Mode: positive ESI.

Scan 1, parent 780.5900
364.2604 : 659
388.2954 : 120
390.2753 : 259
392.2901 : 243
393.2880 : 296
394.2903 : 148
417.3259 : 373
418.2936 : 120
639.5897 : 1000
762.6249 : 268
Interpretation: Ion formula probably C45H83NO7P+. This scan alone may not settle the call. RT 51.2 min.
Peaks: m/z 418.2936 C25H40NO4+; m/z 392.2901 C20H43NO4P+; m/z 390.2753 C20H41NO4P+; m/z 388.2954 C21H43NO3P+; m/z 364.2604 C18H39NO4P+

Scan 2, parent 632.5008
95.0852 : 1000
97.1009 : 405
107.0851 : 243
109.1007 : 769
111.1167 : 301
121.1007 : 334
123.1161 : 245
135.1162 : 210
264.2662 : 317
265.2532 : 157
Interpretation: Formula candidates: C42H66NO3+ (62% of fragment height). Assuming C42H66NO3+: peaks explained: 135.1162 C10H15+, 123.1161 C9H15+, 121.1007 C9H13+, 111.1167 C8H15+, 109.1007 C8H13+, 107.0851 C8H11+, 97.1009 C7H13+, 95.0852 C7H11+. RT 51.3 min.

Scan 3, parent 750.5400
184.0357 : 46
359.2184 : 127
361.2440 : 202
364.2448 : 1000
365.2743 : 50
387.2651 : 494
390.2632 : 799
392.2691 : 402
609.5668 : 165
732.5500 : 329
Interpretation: Composition C43H77NO7P+; not identified further. This scan alone may not settle the call. RT 51.5 min.
Peaks: m/z 390.2632 C23H36NO4+; m/z 359.2184 C15H36O7P+; m/z 184.0357 C4H11NO5P+

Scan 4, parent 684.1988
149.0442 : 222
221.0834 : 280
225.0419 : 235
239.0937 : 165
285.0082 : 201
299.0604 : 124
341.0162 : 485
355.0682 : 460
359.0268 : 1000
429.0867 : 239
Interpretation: Reads as siloxane background ion. RT 51.6 min.

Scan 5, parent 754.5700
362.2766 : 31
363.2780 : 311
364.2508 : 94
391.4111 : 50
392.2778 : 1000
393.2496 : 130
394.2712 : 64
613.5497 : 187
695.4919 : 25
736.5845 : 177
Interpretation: Ion C43H81NO7P+, likely [M+H]+ of C43H80NO7P; structure open. This scan alone may not settle the call. RT 51.8 min.
Peaks: m/z 392.2778 C23H38NO4+

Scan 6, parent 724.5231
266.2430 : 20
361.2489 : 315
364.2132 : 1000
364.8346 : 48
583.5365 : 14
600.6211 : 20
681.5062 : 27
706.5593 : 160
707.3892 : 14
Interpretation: Ion formula probably C41H75NO7P+. This scan alone may not settle the call. RT 51.8 min.
Peaks: m/z 364.2132 C21H33O3P+•; m/z 361.2489 C19H38O4P+

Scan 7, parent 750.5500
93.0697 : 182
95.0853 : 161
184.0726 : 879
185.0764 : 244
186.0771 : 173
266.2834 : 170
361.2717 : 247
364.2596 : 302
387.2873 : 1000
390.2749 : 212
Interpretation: Small ions: 95.0853 C7H11+, 93.0697 C7H9+. RT 52.5 min.

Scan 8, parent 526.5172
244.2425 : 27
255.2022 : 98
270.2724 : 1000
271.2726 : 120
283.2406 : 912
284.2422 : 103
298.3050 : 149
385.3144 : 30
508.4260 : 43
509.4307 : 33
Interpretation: Composition C33H68NO3+; not identified further. This scan alone may not settle the call. RT 52.6 min.

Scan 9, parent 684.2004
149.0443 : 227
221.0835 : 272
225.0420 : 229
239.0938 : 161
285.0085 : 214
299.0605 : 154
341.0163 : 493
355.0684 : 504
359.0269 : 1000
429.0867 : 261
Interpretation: Reads as siloxane background ion. RT 52.6 min.

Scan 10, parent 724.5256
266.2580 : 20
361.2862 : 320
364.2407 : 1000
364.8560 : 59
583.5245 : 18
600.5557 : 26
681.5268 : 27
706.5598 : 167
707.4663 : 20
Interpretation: Ion formula probably C41H75NO7P+. This scan alone may not settle the call. RT 52.9 min.

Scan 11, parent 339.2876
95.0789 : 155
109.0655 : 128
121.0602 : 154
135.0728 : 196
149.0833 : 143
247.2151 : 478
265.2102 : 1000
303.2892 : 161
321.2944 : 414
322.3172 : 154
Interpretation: Ion formula probably C21H39O3+. This scan alone may not settle the call. Much of the strong signal is not assigned to this ion. RT 53.4 min.

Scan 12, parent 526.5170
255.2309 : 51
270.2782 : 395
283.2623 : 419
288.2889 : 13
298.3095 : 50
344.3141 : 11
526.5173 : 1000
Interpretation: Composition C33H68NO3+; not identified further. This scan alone may not settle the call. RT 53.6 min.
Peaks: m/z 526.5173 C33H68NO3+ (precursor); m/z 298.3095 C19H40NO+; m/z 283.2623 C18H35O2+; m/z 270.2782 C17H36NO+; m/z 255.2309 C16H31O2+

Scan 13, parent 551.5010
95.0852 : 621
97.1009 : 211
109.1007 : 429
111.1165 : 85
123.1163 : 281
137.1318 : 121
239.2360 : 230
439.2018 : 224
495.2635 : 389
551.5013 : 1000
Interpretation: Composition C35H67O4+; not identified further. RT 53.6 min.
Peaks: m/z 551.5013 C35H67O4+ (precursor); m/z 239.2360 C16H31O+; m/z 137.1318 C10H17+; m/z 123.1163 C9H15+; m/z 111.1165 C8H15+; m/z 109.1007 C8H13+; m/z 97.1009 C7H13+; m/z 95.0852 C7H11+

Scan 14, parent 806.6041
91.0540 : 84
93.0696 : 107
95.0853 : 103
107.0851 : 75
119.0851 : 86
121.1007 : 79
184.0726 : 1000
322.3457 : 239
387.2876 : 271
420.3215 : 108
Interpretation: Ion formula probably C47H85NO7P+. RT 54.0 min.
Peaks: m/z 420.3215 C22H47NO4P+; m/z 387.2876 C25H39O3+; m/z 322.3457 C22H44N+; m/z 184.0726 C5H15NO4P+; m/z 121.1007 C9H13+; m/z 119.0851 C9H11+; m/z 107.0851 C8H11+; m/z 95.0853 C7H11+; m/z 93.0696 C7H9+; m/z 91.0540 C7H7+

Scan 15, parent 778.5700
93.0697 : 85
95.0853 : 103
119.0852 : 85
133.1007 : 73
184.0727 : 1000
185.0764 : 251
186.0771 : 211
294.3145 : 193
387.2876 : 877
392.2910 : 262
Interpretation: Ion formula probably C45H81NO7P+. This scan alone may not settle the call. RT 54.2 min.
Peaks: m/z 392.2910 C20H43NO4P+; m/z 387.2876 C25H39O3+; m/z 294.3145 C20H40N+; m/z 184.0727 C5H15NO4P+; m/z 133.1007 C10H13+; m/z 119.0852 C9H11+; m/z 95.0853 C7H11+; m/z 93.0697 C7H9+

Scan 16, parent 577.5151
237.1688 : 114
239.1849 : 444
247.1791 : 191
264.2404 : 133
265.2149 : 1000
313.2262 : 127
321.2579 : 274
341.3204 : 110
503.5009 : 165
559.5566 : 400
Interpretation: Composition C37H69O4+; not identified further. This scan alone may not settle the call. RT 54.6 min.

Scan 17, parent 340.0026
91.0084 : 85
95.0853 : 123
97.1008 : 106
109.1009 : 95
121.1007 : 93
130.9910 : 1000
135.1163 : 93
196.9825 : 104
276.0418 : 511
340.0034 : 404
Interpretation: Small ions: 135.1163 C10H15+, 121.1007 C9H13+, 109.1009 C8H13+, 97.1008 C7H13+, 95.0853 C7H11+. RT 54.6 min.

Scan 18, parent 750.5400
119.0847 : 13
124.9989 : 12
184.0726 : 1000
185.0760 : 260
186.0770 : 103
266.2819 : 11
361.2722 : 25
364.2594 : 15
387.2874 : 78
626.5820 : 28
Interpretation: Ion formula probably C43H77NO7P+. Likely class: Glycerophospholipids. RT 54.6 min.
Peaks: m/z 387.2874 C25H39O3+; m/z 184.0726 C5H15NO4P+

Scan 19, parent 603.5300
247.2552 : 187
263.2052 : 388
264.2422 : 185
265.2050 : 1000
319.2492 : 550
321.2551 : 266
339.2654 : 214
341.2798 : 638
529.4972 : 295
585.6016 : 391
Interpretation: Composition C39H71O4+; not identified further. This scan alone may not settle the call. Much of the strong signal is not assigned to this ion. RT 54.8 min.

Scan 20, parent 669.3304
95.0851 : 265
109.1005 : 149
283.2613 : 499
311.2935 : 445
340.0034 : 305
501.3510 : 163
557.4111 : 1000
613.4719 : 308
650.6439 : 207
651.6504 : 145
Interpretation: Small ions: 109.1005 C8H13+, 95.0851 C7H11+. RT 55.1 min.

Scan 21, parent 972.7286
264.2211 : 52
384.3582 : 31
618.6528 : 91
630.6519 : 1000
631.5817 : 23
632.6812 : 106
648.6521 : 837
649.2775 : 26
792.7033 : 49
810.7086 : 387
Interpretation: Ion C54H102NO13+, likely [M+H]+ of C54H101NO13; structure open. Likely class: Sphingolipids. This scan alone may not settle the call. RT 55.5 min.
Peaks: m/z 810.7086 C53H94O5+•; m/z 792.7033 C49H94NO6+ (loss of C5H8O7); m/z 648.6521 C47H84+•; m/z 630.6519 C43H84NO+; m/z 618.6528 C42H84NO+

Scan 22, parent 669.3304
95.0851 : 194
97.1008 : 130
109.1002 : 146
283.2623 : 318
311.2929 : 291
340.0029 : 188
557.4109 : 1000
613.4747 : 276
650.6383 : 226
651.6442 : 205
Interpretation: Small ions: 109.1002 C8H13+, 97.1008 C7H13+, 95.0851 C7H11+. RT 56.2 min.

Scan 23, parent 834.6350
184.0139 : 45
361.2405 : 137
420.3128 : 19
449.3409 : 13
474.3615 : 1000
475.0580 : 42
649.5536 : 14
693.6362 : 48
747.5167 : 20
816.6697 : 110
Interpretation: Composition C49H89NO7P+; not identified further. This scan alone may not settle the call. RT 56.5 min.

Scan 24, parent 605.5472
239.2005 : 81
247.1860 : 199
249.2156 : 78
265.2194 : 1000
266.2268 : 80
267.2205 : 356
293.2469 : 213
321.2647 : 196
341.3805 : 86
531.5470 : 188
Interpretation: Composition C39H73O4+; not identified further. This scan alone may not settle the call. RT 56.7 min.

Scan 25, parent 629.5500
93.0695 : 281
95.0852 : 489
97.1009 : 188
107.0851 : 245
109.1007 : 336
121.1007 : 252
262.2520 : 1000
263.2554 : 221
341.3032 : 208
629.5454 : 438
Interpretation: Small ions: 121.1007 C9H13+, 109.1007 C8H13+, 107.0851 C8H11+, 97.1009 C7H13+, 95.0852 C7H11+, 93.0695 C7H9+. RT 56.9 min.

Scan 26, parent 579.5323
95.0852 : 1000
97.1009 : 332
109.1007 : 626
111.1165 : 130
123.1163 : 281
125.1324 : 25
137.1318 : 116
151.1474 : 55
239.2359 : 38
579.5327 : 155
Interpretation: Ion formula probably C37H71O4+. RT 57.2 min.
Peaks: m/z 579.5327 C37H71O4+ (precursor); m/z 151.1474 C11H19+; m/z 137.1318 C10H17+; m/z 123.1163 C9H15+; m/z 111.1165 C8H15+; m/z 109.1007 C8H13+; m/z 97.1009 C7H13+; m/z 95.0852 C7H11+

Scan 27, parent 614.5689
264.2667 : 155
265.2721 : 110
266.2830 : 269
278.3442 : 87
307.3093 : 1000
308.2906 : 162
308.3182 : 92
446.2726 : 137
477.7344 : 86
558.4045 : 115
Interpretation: Ion formula probably C37H76NO5+. This scan alone may not settle the call. RT 57.2 min.

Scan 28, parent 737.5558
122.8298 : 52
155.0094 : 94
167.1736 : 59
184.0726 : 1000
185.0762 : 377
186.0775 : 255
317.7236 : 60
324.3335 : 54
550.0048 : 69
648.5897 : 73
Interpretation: Likely the lipid SM 37:5;O2 (C42H77N2O6P, [M+H]+). RT 57.3 min.
Peaks: m/z 184.0726 C5H15NO4P+; m/z 155.0094 C3H8O5P+

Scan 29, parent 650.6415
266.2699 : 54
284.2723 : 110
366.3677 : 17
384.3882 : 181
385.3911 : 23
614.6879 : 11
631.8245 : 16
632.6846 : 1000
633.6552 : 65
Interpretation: Ion formula probably C42H84NO3+. This scan alone may not settle the call. RT 58.3 min.

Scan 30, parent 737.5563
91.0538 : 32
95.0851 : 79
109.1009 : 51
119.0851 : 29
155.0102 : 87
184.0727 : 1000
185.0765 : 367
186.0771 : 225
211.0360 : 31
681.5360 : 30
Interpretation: Likely the lipid SM 37:5;O2 (C42H77N2O6P, [M+H]+). RT 58.6 min.
Peaks: m/z 184.0727 C5H15NO4P+; m/z 155.0102 C3H8O5P+; m/z 109.1009 C8H13+; m/z 95.0851 C7H11+

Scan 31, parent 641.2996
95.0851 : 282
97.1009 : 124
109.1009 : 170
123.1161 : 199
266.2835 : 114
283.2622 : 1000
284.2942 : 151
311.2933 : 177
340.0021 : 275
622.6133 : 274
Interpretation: Small ions: 123.1161 C9H15+, 109.1009 C8H13+, 97.1009 C7H13+, 95.0851 C7H11+. RT 59.2 min.

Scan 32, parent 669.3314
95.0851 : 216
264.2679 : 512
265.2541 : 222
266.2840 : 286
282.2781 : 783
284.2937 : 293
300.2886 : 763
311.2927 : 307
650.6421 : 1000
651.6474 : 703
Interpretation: Small ions: 95.0851 C7H11+. RT 59.5 min.

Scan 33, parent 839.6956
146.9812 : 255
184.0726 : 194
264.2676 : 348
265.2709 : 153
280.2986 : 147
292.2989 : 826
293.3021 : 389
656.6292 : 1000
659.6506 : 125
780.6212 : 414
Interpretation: A weak lead: SM 42:0;O2, C47H97N2O6P, [M+Na]+. RT 59.8 min.
Peaks: m/z 780.6212 C44H88NNaO6P+ (loss of C3H9N); m/z 292.2989 C20H38N+; m/z 280.2986 C19H38N+; m/z 264.2676 C18H34N+; m/z 146.9812 C2H5NaO4P+

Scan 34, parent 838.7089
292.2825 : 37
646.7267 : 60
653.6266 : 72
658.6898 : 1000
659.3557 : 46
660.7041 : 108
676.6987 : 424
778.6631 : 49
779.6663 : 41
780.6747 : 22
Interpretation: Composition C50H96NO8+; not identified further. This scan alone may not settle the call. RT 59.9 min.

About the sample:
Sample origin: Homo sapiens
Instrument: LTQ Orbitrap Velos
Preparation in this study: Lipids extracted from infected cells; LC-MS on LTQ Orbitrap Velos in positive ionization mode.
Strain: 2B4
Method: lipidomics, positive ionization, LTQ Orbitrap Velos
Time: 24 h post-infection
Treatment: mock infection
Material: cells
Dose: MOI 5
Dataset: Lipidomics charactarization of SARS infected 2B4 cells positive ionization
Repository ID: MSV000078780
